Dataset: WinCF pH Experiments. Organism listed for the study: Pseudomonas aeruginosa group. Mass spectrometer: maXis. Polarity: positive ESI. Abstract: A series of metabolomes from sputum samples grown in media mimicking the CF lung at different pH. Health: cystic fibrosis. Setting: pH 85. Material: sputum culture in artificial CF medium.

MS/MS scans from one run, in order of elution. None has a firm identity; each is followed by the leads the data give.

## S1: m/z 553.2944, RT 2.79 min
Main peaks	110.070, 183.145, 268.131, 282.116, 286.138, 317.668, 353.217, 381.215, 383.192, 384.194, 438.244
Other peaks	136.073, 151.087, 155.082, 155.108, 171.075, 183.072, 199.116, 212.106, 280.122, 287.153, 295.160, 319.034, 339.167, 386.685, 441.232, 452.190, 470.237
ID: No confident match or formula.

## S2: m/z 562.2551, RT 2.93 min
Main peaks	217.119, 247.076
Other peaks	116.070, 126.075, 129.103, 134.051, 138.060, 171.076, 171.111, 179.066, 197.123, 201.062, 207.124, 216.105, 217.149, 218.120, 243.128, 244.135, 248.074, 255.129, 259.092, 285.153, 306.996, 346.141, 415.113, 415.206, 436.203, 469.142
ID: Low-mass fragments fit 171.076 C7H11N2O3+, 129.103 C6H13N2O+, 116.070 C5H10NO2+.

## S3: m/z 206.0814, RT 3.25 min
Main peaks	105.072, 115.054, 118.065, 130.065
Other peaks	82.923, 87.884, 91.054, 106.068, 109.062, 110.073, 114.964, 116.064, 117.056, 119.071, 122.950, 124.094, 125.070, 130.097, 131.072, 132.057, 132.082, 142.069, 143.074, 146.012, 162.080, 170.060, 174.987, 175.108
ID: [M+H]+ of C11H11NO3; best candidate, uncertain: Indolelactic acid, O=C(O)C(O)Cc1c[nH]c2ccccc12.

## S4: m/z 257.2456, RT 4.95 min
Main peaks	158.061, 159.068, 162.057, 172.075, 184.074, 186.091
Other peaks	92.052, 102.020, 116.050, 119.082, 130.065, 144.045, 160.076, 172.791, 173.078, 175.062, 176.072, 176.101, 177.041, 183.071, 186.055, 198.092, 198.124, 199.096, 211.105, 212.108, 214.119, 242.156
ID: No annotation.

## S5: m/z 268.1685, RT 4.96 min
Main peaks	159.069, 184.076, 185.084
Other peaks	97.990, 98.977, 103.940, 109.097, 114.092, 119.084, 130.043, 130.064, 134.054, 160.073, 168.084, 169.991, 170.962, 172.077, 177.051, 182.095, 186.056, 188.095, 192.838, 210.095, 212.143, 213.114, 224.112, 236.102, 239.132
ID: Low-mass fragments fit 130.064 C9H8N+, 114.092 C6H12NO+.

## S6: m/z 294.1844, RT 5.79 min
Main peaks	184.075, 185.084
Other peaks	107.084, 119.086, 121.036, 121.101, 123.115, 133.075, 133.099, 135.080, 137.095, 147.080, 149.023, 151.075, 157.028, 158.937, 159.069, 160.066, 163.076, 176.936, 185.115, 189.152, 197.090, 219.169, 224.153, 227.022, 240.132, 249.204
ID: Formula candidates: C20H24NO+ 0.80. If right, neutral C20H23NO, [M+H]+. If C20H24NO+: assigned ions: 184.075 C12H10NO+, 147.080 C10H11O+, 137.095 C9H13O+, 135.080 C9H11O+, 121.101 C9H13+, 119.086 C9H11+.

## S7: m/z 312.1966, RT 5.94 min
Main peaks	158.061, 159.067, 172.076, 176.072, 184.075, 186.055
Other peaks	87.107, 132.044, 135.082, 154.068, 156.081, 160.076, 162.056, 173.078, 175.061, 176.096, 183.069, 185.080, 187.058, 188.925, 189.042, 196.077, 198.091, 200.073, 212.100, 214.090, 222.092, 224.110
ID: Formula candidates: C20H26NO2+ 0.85. If right, neutral C20H25NO2, [M+H]+. If C20H26NO2+: peaks explained: 198.091 C13H12NO+, 186.055 C11H8NO2+, 184.075 C12H10NO+, 172.076 C11H10NO+, 162.056 C9H8NO2+, 160.076 C10H10NO+, 156.081 C11H10N+, 132.044 C8H6NO+.

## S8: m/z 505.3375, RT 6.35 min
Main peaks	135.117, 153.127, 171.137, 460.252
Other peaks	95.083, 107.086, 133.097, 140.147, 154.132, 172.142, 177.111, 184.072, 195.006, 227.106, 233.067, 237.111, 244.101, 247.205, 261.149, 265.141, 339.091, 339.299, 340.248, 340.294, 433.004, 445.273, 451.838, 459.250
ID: [M+H]+ of C26H48O9; probably Rha-C10-C10, CCCCCCCC(CC(=O)O)OC(=O)CC(CCCCCCC)OC1OC(C)C(O)C(O)C1O or a near isomer. Confidence 0.72.
Structure candidates for C26H48O9 [M+H]+, most likely first: Rha-C10-C10, CCCCCCCC(CC(=O)O)OC(=O)CC(CCCCCCC)OC1OC(C)C(O)C(O)C1O 0.39; CCCCCCCCC(OC(=O)CC(CCCCCCC)OC1OC(C)C(O)C(O)C1O)C(=O)O 0.05; CCCCCCCCCCCC(CC(=O)O)OC(=O)CC(CCC)OC1OC(C)C(O)C(O)C1O 0.05; other 0.51
Fragment ions: 261.149: C16H21O3+; 247.205: C17H27O+; 237.111: C13H17O4+; 233.067: C9H13O7+; 227.106: C15H15O2+; 171.137: C10H19O2+; 153.127: C10H17O+; 135.117: C10H15+; 107.086: C8H11+

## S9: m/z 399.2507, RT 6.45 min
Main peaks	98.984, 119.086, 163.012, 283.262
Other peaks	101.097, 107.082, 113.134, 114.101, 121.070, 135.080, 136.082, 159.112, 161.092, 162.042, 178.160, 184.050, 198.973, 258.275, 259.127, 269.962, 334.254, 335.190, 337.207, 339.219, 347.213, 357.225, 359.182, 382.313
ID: Best ion formula, uncertain: C18H40O7P+. A better scan would help confirm this. Much of the strong signal is not assigned to this ion.

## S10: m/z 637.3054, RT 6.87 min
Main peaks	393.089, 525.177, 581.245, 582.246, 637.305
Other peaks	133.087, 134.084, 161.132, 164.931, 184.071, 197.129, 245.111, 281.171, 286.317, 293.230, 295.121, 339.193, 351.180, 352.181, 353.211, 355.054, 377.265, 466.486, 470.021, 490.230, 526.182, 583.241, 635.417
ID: Mass differences fit C4H8 to 581.245. Low-mass fragments fit 161.132 C12H17+, 133.087 C6H13O3+.

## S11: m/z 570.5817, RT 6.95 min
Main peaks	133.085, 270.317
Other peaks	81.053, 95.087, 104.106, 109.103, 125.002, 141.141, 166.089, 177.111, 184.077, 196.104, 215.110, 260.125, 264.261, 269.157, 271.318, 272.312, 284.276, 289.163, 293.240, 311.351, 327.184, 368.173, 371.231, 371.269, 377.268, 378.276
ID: Best ion formula, uncertain: C36H76NO3+. Confidence 0.82.
Fragment ions: 270.317: C18H40N+

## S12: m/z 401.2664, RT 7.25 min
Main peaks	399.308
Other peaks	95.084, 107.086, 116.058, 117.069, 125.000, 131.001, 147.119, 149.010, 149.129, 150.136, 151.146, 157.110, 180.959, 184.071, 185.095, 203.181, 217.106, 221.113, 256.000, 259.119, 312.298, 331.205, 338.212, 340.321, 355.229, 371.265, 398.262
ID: Low-mass fragments fit 107.086 C8H11+.

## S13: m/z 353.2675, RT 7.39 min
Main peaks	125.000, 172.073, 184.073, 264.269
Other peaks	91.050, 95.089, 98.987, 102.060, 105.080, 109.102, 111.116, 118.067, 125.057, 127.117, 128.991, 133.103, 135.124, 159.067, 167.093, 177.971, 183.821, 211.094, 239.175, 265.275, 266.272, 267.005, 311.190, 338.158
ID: Low-mass fragments fit 111.116 C8H15+.

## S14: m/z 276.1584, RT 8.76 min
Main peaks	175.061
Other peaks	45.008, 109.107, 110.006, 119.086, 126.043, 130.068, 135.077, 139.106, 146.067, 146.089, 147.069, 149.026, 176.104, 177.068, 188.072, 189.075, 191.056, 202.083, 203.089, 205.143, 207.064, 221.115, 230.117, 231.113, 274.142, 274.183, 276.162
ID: Low-mass fragments fit 119.086 C9H11+.

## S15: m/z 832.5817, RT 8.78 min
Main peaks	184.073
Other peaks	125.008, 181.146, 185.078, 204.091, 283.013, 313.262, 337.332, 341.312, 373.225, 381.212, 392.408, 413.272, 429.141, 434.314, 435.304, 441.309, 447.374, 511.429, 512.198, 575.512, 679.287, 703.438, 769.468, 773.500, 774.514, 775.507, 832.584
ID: Likely the lipid PC 40:7 (C48H82NO8P, [M+H]+). Confidence 0.74.
Fragment ions: 832.584: C48H83NO8P+ precursor; 283.013: C15H8O4P+; 184.073: C5H15NO4P+

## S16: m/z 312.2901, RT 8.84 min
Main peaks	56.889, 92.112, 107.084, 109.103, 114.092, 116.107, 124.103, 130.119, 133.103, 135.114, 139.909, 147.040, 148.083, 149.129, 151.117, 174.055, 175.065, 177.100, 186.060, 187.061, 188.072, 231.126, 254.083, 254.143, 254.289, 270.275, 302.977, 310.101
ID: Best ion formula, uncertain: C19H38NO2+.

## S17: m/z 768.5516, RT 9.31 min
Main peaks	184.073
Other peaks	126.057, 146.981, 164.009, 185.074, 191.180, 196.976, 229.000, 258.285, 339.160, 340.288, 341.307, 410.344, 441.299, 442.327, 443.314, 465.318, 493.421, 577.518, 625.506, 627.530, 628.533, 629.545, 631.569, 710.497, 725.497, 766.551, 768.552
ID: Best ion formula, uncertain: C43H79NO8P+. Confidence 0.80.
Fragment ions: 768.552: C43H79NO8P+ precursor; 725.497: C40H72NO8P+•; 631.569: C41H75O4+ (loss of C2H4NO4P); 627.530: C41H71O4+ (loss of C2H8NO4P); 577.518: C37H69O4+ (loss of C6H10NO4P); 442.327: C21H49NO6P+; 441.299: C21H46O7P+; 410.344: C28H44NO+; 339.160: C21H23O4+; 191.180: C14H23+; 184.073: C5H15NO4P+

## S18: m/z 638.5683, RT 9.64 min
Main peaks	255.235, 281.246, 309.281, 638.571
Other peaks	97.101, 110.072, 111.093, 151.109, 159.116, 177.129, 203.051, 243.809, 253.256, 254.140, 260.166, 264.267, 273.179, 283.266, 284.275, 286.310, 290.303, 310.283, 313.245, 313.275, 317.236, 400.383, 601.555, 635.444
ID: Low-mass fragments fit 159.116 C12H15+, 97.101 C7H13+.

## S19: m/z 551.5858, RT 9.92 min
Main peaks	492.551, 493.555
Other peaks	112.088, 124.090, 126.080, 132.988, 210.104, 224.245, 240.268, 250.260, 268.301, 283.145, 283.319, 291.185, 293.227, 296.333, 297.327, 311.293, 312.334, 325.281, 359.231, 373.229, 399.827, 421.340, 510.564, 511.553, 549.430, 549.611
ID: Formula candidates: C36H75N2O+ 0.09.
